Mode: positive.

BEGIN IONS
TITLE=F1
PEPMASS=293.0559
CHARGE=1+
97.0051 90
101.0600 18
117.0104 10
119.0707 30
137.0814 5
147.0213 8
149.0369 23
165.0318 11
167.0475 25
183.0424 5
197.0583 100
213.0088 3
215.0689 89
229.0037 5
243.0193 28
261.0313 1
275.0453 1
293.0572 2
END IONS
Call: Low-mass fragments fit 119.0707 C5H11O3+, 101.0600 C5H9O2+. Candidate ion formulas, none certain: C7H19O8P2+ (score 0.40, explains 97%). RT = 2.2 min

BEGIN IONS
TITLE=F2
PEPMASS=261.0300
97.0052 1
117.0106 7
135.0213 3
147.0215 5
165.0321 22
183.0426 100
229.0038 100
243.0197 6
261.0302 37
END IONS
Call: Likely metal adduct ion. RT = 2.2 min

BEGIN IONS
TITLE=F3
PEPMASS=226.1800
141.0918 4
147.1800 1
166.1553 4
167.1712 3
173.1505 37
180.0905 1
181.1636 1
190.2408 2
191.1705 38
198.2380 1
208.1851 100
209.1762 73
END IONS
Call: The ion is C13H24NO2+. A better scan would help confirm this. Much of the strong signal is not assigned to this ion. RT = 9.7 min

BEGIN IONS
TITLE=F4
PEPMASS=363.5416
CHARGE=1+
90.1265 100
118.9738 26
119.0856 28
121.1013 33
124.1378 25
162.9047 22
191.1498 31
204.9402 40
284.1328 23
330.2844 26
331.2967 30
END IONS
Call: Low-mass fragments fit 121.1013 C9H13+, 119.0856 C9H11+. RT = 10.4 min

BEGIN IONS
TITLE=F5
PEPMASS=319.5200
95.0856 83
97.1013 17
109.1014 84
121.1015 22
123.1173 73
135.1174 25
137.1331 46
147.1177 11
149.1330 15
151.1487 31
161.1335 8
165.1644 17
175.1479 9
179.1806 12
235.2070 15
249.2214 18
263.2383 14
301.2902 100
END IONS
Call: Low-mass fragments fit 109.1014 C8H13+, 97.1013 C7H13+, 95.0856 C7H11+. RT = 11.9 min

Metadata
Mass spectrometer: LTQ Velos ETD
This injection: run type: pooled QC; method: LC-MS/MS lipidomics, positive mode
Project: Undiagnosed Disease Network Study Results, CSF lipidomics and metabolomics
